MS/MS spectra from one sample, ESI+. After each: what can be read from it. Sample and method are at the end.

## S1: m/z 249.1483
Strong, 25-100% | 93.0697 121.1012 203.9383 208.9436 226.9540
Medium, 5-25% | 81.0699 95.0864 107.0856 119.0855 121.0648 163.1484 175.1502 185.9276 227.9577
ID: The ion is C15H21O3+. Much of the strong signal is not assigned to this ion. It comes off at 4.2 min.

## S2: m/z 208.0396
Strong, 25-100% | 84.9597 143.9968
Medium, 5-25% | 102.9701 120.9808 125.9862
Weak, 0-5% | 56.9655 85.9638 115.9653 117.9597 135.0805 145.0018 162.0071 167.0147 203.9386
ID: Reads as calcium adduct ion (CaC7H10N3O2+). Estimated probability 0.80. It comes off at 4.2 min.

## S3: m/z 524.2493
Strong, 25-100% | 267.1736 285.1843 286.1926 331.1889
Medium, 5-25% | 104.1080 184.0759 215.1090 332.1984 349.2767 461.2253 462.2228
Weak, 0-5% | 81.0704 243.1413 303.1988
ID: Tentative composition C26H38NO10+. Estimated probability 0.89. It comes off at 4.2 min.
Peaks:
- 81.0704 C6H9+
- 184.0759 C12H10NO+
- 267.1736 C19H23O+
- 285.1843 C19H25O2+
- 286.1926 C19H26O2+•
- 331.1889 C20H27O4+
- 332.1984 C20H28O4+•
- 461.2253 C21H35NO10+•

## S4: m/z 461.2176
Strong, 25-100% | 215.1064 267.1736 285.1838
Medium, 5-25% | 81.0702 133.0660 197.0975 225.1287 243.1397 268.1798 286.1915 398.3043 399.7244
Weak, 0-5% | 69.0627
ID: Likely formula C25H32O8 ([M+H]+, ion C25H33O8+). Estimated probability 0.87. It comes off at 4.2 min.
Peaks:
- 81.0702 C6H9+
- 215.1064 C14H15O2+
- 267.1736 C19H23O+
- 285.1838 C19H25O2+
- 286.1915 C19H26O2+•

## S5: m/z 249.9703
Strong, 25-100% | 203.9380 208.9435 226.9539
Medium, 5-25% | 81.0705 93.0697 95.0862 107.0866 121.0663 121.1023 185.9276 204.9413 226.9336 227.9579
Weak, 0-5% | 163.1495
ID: No formula scored well. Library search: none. It comes off at 4.2 min.

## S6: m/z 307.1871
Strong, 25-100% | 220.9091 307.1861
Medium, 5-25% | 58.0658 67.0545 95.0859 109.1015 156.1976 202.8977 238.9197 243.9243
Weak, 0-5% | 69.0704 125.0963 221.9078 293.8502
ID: Low-mass fragments fit 125.0963 C8H13O+, 109.1015 C8H13+, 95.0859 C7H11+, 69.0704 C5H9+, 67.0545 C5H7+, 58.0658 C3H8N+. No formula scored well. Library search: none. It comes off at 4.2 min.

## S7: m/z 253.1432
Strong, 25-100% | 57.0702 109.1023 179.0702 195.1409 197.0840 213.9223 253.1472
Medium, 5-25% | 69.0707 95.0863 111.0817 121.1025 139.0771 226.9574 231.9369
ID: The ion is C14H21O4+. A better scan would help confirm this. Much of the strong signal is not assigned to this ion. It comes off at 4.2 min.

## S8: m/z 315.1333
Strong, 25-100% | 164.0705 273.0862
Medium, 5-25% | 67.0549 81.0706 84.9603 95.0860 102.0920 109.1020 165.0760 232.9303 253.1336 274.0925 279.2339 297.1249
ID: Likely formula C17H18N2O4 ([M+H]+, ion C17H19N2O4+). A better scan would help confirm this. Estimated probability 0.70. It comes off at 4.2 min.
Peaks:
- 67.0549 C5H7+
- 81.0706 C6H9+
- 95.0860 C7H11+
- 102.0920 C5H12NO+
- 109.1020 C8H13+
- 164.0705 C9H10NO2+
- 253.1336 C16H17N2O+ loss of CH2O3
- 273.0862 C14H13N2O4+ loss of C3H6
- 297.1249 C17H17N2O3+ loss of H2O

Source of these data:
Sample origin: Homo sapiens
MS platform: Q Exactive
Preparation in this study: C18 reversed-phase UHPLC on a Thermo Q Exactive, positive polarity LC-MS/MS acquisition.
Method: C18 RP-UHPLC, positive mode, Q Exactive
Material: blood plasma
Dataset: ONR HumanStudy
Repository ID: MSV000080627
